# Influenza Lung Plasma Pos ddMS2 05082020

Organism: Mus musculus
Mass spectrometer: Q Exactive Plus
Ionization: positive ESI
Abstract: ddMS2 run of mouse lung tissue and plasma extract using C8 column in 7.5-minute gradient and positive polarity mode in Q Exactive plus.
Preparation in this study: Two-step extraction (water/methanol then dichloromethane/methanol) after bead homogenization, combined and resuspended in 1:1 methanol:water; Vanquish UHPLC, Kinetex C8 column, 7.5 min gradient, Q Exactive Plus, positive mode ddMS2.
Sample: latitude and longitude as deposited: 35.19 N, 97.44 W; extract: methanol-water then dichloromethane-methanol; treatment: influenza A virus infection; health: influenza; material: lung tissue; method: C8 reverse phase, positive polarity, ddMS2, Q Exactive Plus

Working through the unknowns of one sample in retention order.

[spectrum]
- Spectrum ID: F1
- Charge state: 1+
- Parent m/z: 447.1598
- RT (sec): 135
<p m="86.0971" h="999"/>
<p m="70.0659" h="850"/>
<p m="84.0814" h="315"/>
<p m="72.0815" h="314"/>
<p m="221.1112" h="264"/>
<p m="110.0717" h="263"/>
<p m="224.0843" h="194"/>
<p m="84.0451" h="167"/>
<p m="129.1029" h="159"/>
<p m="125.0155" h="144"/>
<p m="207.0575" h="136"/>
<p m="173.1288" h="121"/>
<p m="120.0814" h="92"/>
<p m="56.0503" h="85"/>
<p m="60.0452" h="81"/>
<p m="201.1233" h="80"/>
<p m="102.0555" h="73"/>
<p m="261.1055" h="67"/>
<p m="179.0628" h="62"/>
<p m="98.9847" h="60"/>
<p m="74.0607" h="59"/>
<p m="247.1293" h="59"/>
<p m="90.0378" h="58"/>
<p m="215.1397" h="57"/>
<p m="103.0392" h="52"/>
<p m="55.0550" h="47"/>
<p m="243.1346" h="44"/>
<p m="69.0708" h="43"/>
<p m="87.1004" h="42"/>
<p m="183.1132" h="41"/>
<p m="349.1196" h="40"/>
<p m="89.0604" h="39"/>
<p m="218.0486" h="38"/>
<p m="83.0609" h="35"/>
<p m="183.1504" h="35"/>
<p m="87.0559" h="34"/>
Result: [2M+H]+ of C12H14ClNO, probably Norketamine, NC1(c2ccccc2Cl)CCCCC1=O. Another ion of the same compound would help confirm this. Estimated probability 0.79.
Peaks:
55.0550: C4H7+
56.0503: C3H6N+
60.0452: C2H6NO+
69.0708: C5H9+
70.0659: C4H8N+
72.0815: C4H10N+
74.0607: C3H8NO+
84.0451: C4H6NO+
84.0814: C5H10N+
86.0971: C5H12N+
102.0555: C4H8NO2+
120.0814: C8H10N+
125.0155: C7H6Cl+ chlorobenzyl
129.1029: C6H13N2O+
173.1288: C8H17N2O2+
179.0628: C11H12Cl+
183.1132: C9H15N2O2+
207.0575: C12H12ClO+ (*C1(c2ccccc2Cl)CCCCC1=O)
221.1112: C14H18Cl+
224.0843: C12H15ClNO+
261.1055: C16H18ClO+

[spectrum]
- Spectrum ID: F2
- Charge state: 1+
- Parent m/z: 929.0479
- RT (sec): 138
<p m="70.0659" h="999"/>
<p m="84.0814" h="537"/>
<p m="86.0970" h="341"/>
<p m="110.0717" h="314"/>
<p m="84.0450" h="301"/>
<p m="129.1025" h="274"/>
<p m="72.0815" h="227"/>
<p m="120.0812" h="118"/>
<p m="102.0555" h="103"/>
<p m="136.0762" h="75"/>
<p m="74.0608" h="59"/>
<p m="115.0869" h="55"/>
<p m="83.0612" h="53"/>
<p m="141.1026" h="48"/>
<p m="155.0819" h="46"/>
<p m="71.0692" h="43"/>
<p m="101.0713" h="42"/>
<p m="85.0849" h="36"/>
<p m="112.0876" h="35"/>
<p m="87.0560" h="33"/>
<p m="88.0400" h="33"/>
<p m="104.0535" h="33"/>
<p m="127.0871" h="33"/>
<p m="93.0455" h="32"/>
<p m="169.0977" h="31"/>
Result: By mass alone: 136.0762 C8H10NO+, 129.1025 C6H13N2O+, 120.0812 C8H10N+, 115.0869 C5H11N2O+, 110.0717 C5H8N3+, 102.0555 C4H8NO2+, 86.0970 C5H12N+, 84.0814 C5H10N+, 84.0450 C4H6NO+, 83.0612 C4H7N2+, 74.0608 C3H8NO+, 72.0815 C4H10N+, 70.0659 C4H8N+.

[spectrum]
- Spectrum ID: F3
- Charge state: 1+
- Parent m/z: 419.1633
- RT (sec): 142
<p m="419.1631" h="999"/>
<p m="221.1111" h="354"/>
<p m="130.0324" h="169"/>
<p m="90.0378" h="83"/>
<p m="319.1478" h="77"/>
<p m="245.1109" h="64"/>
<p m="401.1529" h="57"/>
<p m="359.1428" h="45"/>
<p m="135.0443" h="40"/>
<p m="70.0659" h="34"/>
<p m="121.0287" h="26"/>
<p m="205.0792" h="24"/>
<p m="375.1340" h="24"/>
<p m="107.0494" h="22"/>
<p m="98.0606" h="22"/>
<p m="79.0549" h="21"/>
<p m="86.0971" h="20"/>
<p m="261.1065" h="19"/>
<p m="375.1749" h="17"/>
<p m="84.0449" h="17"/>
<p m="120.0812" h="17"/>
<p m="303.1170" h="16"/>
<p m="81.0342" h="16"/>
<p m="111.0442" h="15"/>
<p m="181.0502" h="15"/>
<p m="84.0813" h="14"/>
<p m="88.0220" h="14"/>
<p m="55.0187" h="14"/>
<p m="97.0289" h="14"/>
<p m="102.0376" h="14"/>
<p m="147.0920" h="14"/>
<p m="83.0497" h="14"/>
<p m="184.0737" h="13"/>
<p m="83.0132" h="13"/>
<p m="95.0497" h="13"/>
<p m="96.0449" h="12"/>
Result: Tentative formulas, best first: C21H27N2O5S+ 0.84. If right, neutral C21H26N2O5S, [M+H]+. Under C21H27N2O5S+: peaks explained: 375.1749 C20H27N2O3S+, 359.1428 C19H23N2O3S+, 319.1478 C17H23N2O2S+, 303.1170 C16H19N2O2S+, 261.1065 C14H17N2OS+, 245.1109 C14H17N2S+, 221.1111 C12H17N2S+, 181.0502 C9H9O4+, 135.0443 C8H7O2+, 130.0324 C5H8NOS+, 121.0287 C7H5O2+, 120.0812 C8H10N+, 111.0442 C6H7O2+, 107.0494 C7H7O+, 98.0606 C5H8NO+, 90.0378 C3H8NS+, 88.0220 C3H6NS+, 86.0971 C5H12N+, 84.0813 C5H10N+, 84.0449 C4H6NO+, 81.0342 C5H5O+, 79.0549 C6H7+, 70.0659 C4H8N+.

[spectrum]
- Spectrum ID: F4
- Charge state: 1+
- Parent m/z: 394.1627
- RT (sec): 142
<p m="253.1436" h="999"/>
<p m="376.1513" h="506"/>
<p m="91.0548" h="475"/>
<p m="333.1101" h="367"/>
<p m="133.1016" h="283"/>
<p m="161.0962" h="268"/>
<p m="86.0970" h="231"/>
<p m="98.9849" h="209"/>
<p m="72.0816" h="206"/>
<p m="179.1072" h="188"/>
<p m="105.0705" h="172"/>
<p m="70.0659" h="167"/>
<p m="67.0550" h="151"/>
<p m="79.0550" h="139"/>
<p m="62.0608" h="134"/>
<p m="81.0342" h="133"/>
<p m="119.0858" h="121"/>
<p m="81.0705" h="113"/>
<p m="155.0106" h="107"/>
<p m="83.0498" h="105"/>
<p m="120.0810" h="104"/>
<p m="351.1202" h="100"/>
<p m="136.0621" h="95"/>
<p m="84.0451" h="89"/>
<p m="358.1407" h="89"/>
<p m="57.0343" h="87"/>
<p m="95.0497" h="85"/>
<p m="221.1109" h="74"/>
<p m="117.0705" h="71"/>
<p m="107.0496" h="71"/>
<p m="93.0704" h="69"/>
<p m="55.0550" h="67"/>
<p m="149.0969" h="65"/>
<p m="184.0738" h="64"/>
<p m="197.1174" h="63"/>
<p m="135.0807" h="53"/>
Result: By mass alone: 149.0969 C10H13O+, 136.0621 C5H6N5+, 133.1016 C10H13+, 120.0810 C8H10N+, 119.0858 C9H11+, 117.0705 C9H9+, 107.0496 C7H7O+, 105.0705 C8H9+, 95.0497 C6H7O+, 93.0704 C7H9+, 91.0548 C7H7+, 86.0970 C5H12N+, 84.0451 C4H6NO+, 83.0498 C5H7O+, 81.0705 C6H9+, 81.0342 C5H5O+, 79.0550 C6H7+, 72.0816 C4H10N+, 70.0659 C4H8N+, 67.0550 C5H7+, 62.0608 C2H8NO+, 57.0343 C3H5O+, 55.0550 C4H7+.

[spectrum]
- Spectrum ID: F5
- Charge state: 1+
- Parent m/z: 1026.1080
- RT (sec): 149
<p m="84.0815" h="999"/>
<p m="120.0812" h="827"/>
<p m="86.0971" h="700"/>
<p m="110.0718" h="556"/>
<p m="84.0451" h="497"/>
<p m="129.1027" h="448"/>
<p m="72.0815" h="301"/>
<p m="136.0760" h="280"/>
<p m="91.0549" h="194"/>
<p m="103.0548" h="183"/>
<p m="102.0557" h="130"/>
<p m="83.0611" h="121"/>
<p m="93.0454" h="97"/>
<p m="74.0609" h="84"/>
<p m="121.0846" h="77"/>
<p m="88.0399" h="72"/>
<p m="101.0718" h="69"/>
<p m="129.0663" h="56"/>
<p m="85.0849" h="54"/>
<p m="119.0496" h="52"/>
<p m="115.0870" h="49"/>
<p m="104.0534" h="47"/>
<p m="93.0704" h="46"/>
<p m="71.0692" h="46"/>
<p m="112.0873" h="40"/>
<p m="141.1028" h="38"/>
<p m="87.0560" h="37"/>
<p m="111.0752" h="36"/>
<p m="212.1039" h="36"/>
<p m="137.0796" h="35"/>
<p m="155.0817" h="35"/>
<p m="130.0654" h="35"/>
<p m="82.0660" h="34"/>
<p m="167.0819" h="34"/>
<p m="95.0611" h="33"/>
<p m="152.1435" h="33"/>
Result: By mass alone: 136.0760 C8H10NO+, 129.1027 C6H13N2O+, 129.0663 C5H9N2O2+, 120.0812 C8H10N+, 110.0718 C5H8N3+, 103.0548 C8H7+, 102.0557 C4H8NO2+, 101.0718 C4H9N2O+, 93.0454 C5H5N2+, 91.0549 C7H7+, 88.0399 C3H6NO2+, 86.0971 C5H12N+, 84.0815 C5H10N+, 84.0451 C4H6NO+, 83.0611 C4H7N2+, 74.0609 C3H8NO+, 72.0815 C4H10N+.

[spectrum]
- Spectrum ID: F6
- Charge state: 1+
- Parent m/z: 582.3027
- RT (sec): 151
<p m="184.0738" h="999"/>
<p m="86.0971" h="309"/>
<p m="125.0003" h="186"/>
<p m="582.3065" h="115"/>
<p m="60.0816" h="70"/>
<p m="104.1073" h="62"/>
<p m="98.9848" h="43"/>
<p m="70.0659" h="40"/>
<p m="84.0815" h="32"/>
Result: By mass alone: 104.1073 C5H14NO+, 86.0971 C5H12N+, 60.0816 C3H10N+. Tentative formulas, best first: C26H49NO11P+ 0.39; C31H45NNaO8+ 0.11.

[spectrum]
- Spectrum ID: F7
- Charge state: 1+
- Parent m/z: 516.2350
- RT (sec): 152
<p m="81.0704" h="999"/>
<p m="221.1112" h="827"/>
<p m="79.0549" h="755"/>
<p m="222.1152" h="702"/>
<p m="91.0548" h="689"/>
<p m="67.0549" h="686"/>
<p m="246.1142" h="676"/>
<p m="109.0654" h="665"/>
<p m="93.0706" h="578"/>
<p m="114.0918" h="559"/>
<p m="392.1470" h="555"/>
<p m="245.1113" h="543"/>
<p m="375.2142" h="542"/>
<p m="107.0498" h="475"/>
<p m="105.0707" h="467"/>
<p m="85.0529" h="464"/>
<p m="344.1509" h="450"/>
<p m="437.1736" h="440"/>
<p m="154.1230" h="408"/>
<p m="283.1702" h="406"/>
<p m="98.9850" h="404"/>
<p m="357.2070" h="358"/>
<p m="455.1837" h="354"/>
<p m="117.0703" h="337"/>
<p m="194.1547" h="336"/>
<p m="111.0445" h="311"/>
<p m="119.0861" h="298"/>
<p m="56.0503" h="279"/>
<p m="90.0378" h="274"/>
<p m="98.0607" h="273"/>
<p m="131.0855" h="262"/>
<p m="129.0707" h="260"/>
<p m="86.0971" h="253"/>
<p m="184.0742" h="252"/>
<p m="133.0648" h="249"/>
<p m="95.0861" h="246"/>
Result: By mass alone: 129.0707 C10H9+, 119.0861 C9H11+, 117.0703 C9H9+, 114.0918 C6H12NO+, 111.0445 C6H7O2+, 109.0654 C7H9O+, 107.0498 C7H7O+, 105.0707 C8H9+, 98.0607 C5H8NO+, 95.0861 C7H11+, 93.0706 C7H9+, 91.0548 C7H7+, 86.0971 C5H12N+, 81.0704 C6H9+, 79.0549 C6H7+, 67.0549 C5H7+, 56.0503 C3H6N+.

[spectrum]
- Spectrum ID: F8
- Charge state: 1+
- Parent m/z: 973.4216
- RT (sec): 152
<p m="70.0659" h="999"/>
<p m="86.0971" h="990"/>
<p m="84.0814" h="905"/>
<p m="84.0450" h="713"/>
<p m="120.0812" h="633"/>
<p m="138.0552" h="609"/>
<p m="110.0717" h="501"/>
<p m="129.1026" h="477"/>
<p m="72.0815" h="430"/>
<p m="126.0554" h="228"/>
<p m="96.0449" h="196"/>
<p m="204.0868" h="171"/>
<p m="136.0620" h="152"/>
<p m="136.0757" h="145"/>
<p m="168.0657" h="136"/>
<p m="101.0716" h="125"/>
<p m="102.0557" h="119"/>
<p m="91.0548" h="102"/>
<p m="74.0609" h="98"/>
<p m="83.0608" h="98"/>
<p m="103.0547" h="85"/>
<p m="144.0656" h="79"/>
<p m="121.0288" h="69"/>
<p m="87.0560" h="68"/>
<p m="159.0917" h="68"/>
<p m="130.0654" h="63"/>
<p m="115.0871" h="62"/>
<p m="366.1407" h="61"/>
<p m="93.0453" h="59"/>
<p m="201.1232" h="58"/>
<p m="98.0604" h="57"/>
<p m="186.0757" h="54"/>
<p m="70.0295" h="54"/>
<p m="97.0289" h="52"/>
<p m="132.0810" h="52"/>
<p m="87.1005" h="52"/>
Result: By mass alone: 144.0656 C6H10NO3+, 132.0810 C9H10N+, 130.0654 C9H8N+, 129.1026 C6H13N2O+, 126.0554 C6H8NO2+, 120.0812 C8H10N+, 115.0871 C5H11N2O+, 110.0717 C5H8N3+, 103.0547 C8H7+, 102.0557 C4H8NO2+, 101.0716 C4H9N2O+, 98.0604 C5H8NO+, 97.0289 C5H5O2+, 96.0449 C5H6NO+, 93.0453 C5H5N2+, 91.0548 C7H7+, 87.0560 C3H7N2O+, 86.0971 C5H12N+, 84.0814 C5H10N+, 84.0450 C4H6NO+, 83.0608 C4H7N2+, 74.0609 C3H8NO+, 72.0815 C4H10N+, 70.0659 C4H8N+, 70.0295 C3H4NO+.
